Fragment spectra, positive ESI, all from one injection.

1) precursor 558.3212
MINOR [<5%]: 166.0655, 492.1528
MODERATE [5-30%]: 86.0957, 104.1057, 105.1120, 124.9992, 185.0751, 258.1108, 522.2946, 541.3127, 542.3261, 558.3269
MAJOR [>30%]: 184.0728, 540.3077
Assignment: Ion C28H49NO8P+, likely [M+H]+ of C28H48NO8P; structure open. Likely class: Glycerophospholipids. tR 6.0 min.
Fragment ions: 86.0957: C5H12N+; 124.9992: C2H6O4P+; 166.0655: C12H8N+; 184.0728: C5H15NO4P+; 258.1108: C8H21NO6P+; 540.3077: C28H47NO7P+

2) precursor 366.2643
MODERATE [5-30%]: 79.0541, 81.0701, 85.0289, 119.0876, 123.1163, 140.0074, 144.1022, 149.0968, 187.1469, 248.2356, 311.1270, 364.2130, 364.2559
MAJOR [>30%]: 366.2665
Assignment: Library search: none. No confident formula. Fragments with one fitting formula: 149.0968 C10H13O+, 144.1022 C7H14NO2+, 123.1163 C9H15+, 85.0289 C4H5O2+, 81.0701 C6H9+, 79.0541 C6H7+. tR 6.1 min.

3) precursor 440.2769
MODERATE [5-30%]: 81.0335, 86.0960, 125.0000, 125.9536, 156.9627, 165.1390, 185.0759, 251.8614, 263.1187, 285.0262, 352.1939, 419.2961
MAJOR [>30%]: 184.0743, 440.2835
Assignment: Ion C20H43NO7P+, likely [M+H]+ of C20H42NO7P; structure open. Likely class: Glycerophospholipids. tR 6.1 min.
Fragment ions: 81.0335: C5H5O+; 86.0960: C5H12N+; 125.0000: C2H6O4P+; 184.0743: C5H15NO4P+
Ranked candidates for C20H42NO7P [M+H]+: CCCCCCOCC(COP(=O)([O-])OCC[N+](C)(C)C)OC(=O)CCCCC: 14%; CCCCCCOC(COC(=O)CCCCC)COP(=O)([O-])OCC[N+](C)(C)C: 5%; other: 81%

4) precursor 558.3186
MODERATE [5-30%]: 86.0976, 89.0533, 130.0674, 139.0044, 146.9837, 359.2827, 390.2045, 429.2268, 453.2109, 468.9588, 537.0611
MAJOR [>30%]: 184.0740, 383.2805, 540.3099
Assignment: Tentative composition C26H50NNaO8P+. This ion alone may not settle the call. tR 6.0 min.

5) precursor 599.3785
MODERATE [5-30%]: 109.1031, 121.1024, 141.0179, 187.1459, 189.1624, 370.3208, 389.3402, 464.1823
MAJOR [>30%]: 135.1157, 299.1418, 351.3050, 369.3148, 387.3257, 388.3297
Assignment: Ion C32H55O10+, likely [M+H]+ of C32H54O10; structure open. tR 6.0 min.

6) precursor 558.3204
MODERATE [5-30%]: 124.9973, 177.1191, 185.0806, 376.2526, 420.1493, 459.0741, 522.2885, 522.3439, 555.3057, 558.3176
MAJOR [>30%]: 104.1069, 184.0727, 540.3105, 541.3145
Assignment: Ion C28H49NO8P+, likely [M+H]+ of C28H48NO8P; structure open. Likely class: Glycerophospholipids. tR 6.0 min.
Fragment ions: 104.1069: C5H14NO+; 184.0727: C5H15NO4P+; 185.0806: C9H13O4+; 540.3105: C28H47NO7P+; 541.3145: C28H48NO7P+•; 558.3176: C28H49NO8P+ precursor

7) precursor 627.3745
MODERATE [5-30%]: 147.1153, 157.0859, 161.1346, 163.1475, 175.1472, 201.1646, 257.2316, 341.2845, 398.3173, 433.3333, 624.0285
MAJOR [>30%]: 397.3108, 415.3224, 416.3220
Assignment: Ion C33H55O11+, likely [M+H]+ of C33H54O11; structure open. Likely class: Steroids and steroid derivatives. tR 6.1 min.
Fragment ions: 157.0859: C8H13O3+; 163.1475: C12H19+; 175.1472: C13H19+; 201.1646: C15H21+; 341.2845: C24H37O+; 397.3108: C27H41O2+; 398.3173: C27H42O2+•; 415.3224: C27H43O3+

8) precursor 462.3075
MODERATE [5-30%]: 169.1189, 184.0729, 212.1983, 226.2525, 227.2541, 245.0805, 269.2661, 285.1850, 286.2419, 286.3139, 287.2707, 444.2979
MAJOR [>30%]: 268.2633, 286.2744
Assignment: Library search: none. No confident formula. Neutral losses: C6H8O6 to 286.2744. tR 6.0 min.

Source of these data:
Species: Homo sapiens
Mass spectrometer: maXis 4G
Preparation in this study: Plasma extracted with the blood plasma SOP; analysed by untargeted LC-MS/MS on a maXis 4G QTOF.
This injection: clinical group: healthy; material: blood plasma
Title: Nobel twin study blood plasma
